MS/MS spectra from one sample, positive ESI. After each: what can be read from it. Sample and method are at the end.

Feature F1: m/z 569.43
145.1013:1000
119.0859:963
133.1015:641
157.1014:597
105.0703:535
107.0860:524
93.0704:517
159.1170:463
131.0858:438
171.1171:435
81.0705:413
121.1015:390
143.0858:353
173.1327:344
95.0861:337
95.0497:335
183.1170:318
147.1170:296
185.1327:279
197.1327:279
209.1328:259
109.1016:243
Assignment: Small ions: 173.1327 C13H17+, 171.1171 C13H15+, 159.1170 C12H15+, 157.1014 C12H13+, 147.1170 C11H15+, 145.1013 C11H13+, 143.0858 C11H11+, 131.0858 C10H11+, 119.0859 C9H11+, 109.1016 C8H13+, 107.0860 C8H11+, 105.0703 C8H9+, 95.0861 C7H11+, 95.0497 C6H7O+, 93.0704 C7H9+, 81.0705 C6H9+. RT = 481 s

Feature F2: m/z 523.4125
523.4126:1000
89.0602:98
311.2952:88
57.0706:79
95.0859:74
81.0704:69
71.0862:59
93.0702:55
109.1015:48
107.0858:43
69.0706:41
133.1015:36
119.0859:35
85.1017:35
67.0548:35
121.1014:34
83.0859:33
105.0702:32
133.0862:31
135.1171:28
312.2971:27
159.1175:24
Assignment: Small ions: 159.1175 C12H15+, 119.0859 C9H11+, 109.1015 C8H13+, 107.0858 C8H11+, 105.0702 C8H9+, 95.0859 C7H11+, 93.0702 C7H9+, 89.0602 C4H9O2+, 85.1017 C6H13+, 83.0859 C6H11+, 81.0704 C6H9+, 67.0548 C5H7+. Often a marker: 89.0602 (polyethylene glycol unit); isomers are possible. RT = 481 s

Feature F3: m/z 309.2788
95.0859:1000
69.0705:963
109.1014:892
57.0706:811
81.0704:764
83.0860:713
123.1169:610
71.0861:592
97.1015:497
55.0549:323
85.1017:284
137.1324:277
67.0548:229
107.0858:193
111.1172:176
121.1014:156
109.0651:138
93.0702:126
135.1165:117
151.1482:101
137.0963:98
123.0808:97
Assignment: Small ions: 151.1482 C11H19+, 137.1324 C10H17+, 137.0963 C9H13O+, 123.1169 C9H15+, 123.0808 C8H11O+, 111.1172 C8H15+, 109.1014 C8H13+, 109.0651 C7H9O+, 107.0858 C8H11+, 97.1015 C7H13+, 95.0859 C7H11+, 93.0702 C7H9+, 85.1017 C6H13+, 83.0860 C6H11+, 81.0704 C6H9+, 71.0861 C5H11+, 69.0705 C5H9+. RT = 475 s

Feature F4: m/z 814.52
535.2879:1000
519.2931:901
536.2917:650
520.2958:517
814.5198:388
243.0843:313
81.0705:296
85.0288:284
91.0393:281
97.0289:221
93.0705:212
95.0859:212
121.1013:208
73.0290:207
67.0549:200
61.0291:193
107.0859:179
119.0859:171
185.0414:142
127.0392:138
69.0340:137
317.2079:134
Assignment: Small ions: 127.0392 C6H7O3+, 119.0859 C9H11+, 107.0859 C8H11+, 97.0289 C5H5O2+, 95.0859 C7H11+, 91.0393 C3H7O3+, 85.0288 C4H5O2+, 73.0290 C3H5O2+, 69.0340 C4H5O+. RT = 475 s

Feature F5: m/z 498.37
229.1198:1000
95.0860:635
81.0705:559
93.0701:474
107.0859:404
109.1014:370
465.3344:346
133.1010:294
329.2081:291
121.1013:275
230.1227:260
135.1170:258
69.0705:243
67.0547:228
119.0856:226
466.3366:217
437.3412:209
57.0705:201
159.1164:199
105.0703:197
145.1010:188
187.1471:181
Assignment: Small ions: 145.1010 C11H13+, 119.0856 C9H11+, 109.1014 C8H13+, 107.0859 C8H11+, 105.0703 C8H9+, 95.0860 C7H11+, 93.0701 C7H9+, 81.0705 C6H9+, 69.0705 C5H9+, 67.0547 C5H7+, 57.0705 C4H9+. RT = 478 s

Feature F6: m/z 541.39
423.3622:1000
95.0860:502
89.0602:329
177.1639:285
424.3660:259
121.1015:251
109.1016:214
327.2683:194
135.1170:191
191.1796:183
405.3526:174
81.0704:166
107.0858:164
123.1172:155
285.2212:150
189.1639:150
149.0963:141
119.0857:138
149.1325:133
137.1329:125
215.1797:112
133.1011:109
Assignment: Small ions: 149.1325 C11H17+, 149.0963 C10H13O+, 137.1329 C10H17+, 123.1172 C9H15+, 119.0857 C9H11+, 109.1016 C8H13+, 107.0858 C8H11+, 95.0860 C7H11+, 89.0602 C4H9O2+, 81.0704 C6H9+. Often a marker: 89.0602 (polyethylene glycol unit); isomers are possible. RT = 480 s

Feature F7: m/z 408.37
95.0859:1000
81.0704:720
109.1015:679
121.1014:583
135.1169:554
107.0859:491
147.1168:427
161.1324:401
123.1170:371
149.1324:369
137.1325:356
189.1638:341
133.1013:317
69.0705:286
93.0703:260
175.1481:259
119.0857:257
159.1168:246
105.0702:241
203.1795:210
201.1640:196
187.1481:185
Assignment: Ion formula C30H47+; adduct and structure open. What was isolated is the M+1 isotope of that ion. RT = 477 s

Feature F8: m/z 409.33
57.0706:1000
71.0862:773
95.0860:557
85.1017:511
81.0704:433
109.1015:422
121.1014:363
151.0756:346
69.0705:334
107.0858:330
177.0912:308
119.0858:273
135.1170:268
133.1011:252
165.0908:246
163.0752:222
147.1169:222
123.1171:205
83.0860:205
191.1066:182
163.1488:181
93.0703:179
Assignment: Small ions: 163.1488 C12H19+, 151.0756 C9H11O2+, 147.1169 C11H15+, 123.1171 C9H15+, 119.0858 C9H11+, 109.1015 C8H13+, 107.0858 C8H11+, 95.0860 C7H11+, 93.0703 C7H9+, 85.1017 C6H13+, 83.0860 C6H11+, 81.0704 C6H9+. RT = 479 s

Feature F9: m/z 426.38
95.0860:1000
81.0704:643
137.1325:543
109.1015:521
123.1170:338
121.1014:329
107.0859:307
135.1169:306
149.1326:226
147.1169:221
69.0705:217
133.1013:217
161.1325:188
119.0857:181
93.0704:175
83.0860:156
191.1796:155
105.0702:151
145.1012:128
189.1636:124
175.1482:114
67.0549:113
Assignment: Best ion formula, uncertain: C30H49O+. What was isolated is the M+1 isotope of that ion. RT = 477 s

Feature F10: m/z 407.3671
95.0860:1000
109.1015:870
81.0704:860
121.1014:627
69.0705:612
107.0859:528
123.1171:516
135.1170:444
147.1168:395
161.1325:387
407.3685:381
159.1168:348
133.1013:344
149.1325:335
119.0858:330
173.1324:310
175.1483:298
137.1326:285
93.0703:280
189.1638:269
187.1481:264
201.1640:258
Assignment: Small ions: 173.1324 C13H17+, 161.1325 C12H17+, 159.1168 C12H15+, 149.1325 C11H17+, 147.1168 C11H15+, 137.1326 C10H17+, 123.1171 C9H15+, 119.0858 C9H11+, 109.1015 C8H13+, 107.0859 C8H11+, 95.0860 C7H11+, 93.0703 C7H9+, 81.0704 C6H9+. RT = 480 s

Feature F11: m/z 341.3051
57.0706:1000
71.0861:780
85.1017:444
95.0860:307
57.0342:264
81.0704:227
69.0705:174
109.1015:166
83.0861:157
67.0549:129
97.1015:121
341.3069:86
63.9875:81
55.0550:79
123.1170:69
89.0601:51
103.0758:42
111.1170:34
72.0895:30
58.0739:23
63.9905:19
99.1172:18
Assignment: Small ions: 123.1170 C9H15+, 109.1015 C8H13+, 97.1015 C7H13+, 95.0860 C7H11+, 89.0601 C4H9O2+, 85.1017 C6H13+, 83.0861 C6H11+, 81.0704 C6H9+, 71.0861 C5H11+. RT = 482 s

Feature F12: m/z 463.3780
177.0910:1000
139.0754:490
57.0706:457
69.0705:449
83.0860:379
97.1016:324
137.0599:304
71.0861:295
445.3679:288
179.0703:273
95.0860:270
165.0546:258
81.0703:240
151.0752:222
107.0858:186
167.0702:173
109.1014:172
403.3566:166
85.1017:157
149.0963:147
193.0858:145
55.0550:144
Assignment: Small ions: 149.0963 C10H13O+, 137.0599 C8H9O2+, 109.1014 C8H13+, 107.0858 C8H11+, 97.1016 C7H13+, 95.0860 C7H11+, 85.1017 C6H13+, 83.0860 C6H11+, 81.0703 C6H9+, 71.0861 C5H11+, 69.0705 C5H9+. RT = 476 s

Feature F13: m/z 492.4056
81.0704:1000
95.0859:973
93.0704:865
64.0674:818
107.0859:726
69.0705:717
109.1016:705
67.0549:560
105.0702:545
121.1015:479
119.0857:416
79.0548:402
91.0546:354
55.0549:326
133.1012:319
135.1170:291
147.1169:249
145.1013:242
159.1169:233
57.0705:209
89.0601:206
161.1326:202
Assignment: Small ions: 161.1326 C12H17+, 159.1169 C12H15+, 147.1169 C11H15+, 145.1013 C11H13+, 119.0857 C9H11+, 109.1016 C8H13+, 107.0859 C8H11+, 105.0702 C8H9+, 95.0859 C7H11+, 93.0704 C7H9+, 91.0546 C7H7+, 89.0601 C4H9O2+, 81.0704 C6H9+, 79.0548 C6H7+, 69.0705 C5H9+. Often a marker: 91.0546 (benzyl or tropylium), 89.0601 (polyethylene glycol unit); isomers are possible. RT = 478 s

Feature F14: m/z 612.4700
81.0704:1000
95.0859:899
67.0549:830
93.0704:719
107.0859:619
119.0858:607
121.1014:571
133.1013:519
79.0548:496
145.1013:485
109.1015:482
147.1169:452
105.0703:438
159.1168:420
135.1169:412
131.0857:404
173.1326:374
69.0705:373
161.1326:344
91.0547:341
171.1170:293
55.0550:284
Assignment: Ion formula C39H63O5+; adduct and structure open. What was isolated is the M+1 isotope of that ion. RT = 472 s

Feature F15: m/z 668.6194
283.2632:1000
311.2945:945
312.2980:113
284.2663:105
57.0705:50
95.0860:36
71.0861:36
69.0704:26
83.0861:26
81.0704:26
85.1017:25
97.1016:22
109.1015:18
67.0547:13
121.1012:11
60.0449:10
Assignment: Unassigned. RT = 479 s

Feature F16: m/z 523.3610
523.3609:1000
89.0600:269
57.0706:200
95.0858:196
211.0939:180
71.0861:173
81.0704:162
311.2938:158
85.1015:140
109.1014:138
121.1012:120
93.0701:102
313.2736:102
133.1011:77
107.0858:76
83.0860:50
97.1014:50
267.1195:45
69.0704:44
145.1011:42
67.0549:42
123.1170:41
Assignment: Small ions: 145.1011 C11H13+, 123.1170 C9H15+, 109.1014 C8H13+, 107.0858 C8H11+, 97.1014 C7H13+, 95.0858 C7H11+, 93.0701 C7H9+, 89.0600 C4H9O2+, 85.1015 C6H13+, 83.0860 C6H11+, 81.0704 C6H9+, 71.0861 C5H11+, 69.0704 C5H9+. Often a marker: 89.0600 (polyethylene glycol unit); isomers are possible. RT = 472 s

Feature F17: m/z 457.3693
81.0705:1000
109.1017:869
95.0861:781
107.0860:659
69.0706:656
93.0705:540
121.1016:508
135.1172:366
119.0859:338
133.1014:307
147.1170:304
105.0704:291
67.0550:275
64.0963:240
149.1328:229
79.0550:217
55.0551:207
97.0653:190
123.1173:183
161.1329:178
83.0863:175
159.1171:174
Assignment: Small ions: 161.1329 C12H17+, 159.1171 C12H15+, 149.1328 C11H17+, 147.1170 C11H15+, 123.1173 C9H15+, 119.0859 C9H11+, 109.1017 C8H13+, 107.0860 C8H11+, 105.0704 C8H9+, 97.0653 C6H9O+, 95.0861 C7H11+, 93.0705 C7H9+. RT = 478 s

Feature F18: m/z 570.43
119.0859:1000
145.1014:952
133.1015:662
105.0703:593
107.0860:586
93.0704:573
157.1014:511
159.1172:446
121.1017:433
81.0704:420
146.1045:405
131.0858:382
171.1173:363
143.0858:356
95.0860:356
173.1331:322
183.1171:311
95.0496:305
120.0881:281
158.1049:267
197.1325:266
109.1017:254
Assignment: Small ions: 173.1331 C13H17+, 171.1173 C13H15+, 159.1172 C12H15+, 157.1014 C12H13+, 145.1014 C11H13+, 143.0858 C11H11+, 131.0858 C10H11+, 119.0859 C9H11+, 109.1017 C8H13+, 107.0860 C8H11+, 105.0703 C8H9+, 95.0860 C7H11+, 95.0496 C6H7O+, 93.0704 C7H9+, 81.0704 C6H9+. RT = 482 s

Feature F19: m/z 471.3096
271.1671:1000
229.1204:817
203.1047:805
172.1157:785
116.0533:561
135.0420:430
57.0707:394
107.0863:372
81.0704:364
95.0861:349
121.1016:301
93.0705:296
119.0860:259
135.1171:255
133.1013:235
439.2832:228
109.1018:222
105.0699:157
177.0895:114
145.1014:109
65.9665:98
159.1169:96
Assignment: Small ions: 159.1169 C12H15+, 145.1014 C11H13+, 119.0860 C9H11+, 109.1018 C8H13+, 105.0699 C8H9+, 95.0861 C7H11+, 93.0705 C7H9+, 81.0704 C6H9+. RT = 478 s

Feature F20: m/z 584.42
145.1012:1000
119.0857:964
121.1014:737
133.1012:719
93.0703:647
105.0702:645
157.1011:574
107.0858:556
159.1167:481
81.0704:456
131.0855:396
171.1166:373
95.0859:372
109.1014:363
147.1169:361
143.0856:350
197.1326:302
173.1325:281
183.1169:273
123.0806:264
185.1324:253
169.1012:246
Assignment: Small ions: 173.1325 C13H17+, 171.1166 C13H15+, 169.1012 C13H13+, 159.1167 C12H15+, 157.1011 C12H13+, 147.1169 C11H15+, 145.1012 C11H13+, 143.0856 C11H11+, 131.0855 C10H11+, 123.0806 C8H11O+, 119.0857 C9H11+, 109.1014 C8H13+, 107.0858 C8H11+, 105.0702 C8H9+, 95.0859 C7H11+, 93.0703 C7H9+, 81.0704 C6H9+. RT = 482 s

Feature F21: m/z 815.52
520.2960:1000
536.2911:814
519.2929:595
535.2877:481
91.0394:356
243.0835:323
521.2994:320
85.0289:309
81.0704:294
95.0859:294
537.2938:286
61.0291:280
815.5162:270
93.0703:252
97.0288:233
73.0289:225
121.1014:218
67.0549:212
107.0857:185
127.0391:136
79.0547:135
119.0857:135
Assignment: Best ion formula, uncertain: C45H74NaO11+. What was isolated is the M+2 isotope of that ion. RT = 472 s

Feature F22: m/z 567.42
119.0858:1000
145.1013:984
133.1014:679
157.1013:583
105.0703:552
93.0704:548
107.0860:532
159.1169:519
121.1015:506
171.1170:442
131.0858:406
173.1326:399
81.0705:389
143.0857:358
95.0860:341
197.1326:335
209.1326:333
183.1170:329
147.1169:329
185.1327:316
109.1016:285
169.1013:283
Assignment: Small ions: 173.1326 C13H17+, 171.1170 C13H15+, 169.1013 C13H13+, 159.1169 C12H15+, 157.1013 C12H13+, 147.1169 C11H15+, 145.1013 C11H13+, 143.0857 C11H11+, 131.0858 C10H11+, 119.0858 C9H11+, 109.1016 C8H13+, 107.0860 C8H11+, 105.0703 C8H9+, 95.0860 C7H11+, 93.0704 C7H9+, 81.0705 C6H9+. RT = 482 s

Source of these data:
Source: Euphorbiaceae
Mass spectrometer: Q-Exactive Plus
Preparation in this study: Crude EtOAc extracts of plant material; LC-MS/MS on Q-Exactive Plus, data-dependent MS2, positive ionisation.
Material: plant crude extract
Setting: New Caledonia
Method: Q-Exactive Plus, ddMS2, positive mode
Extract: ethyl acetate
Study: New Caledonian Euphorbiaceae part2
Repository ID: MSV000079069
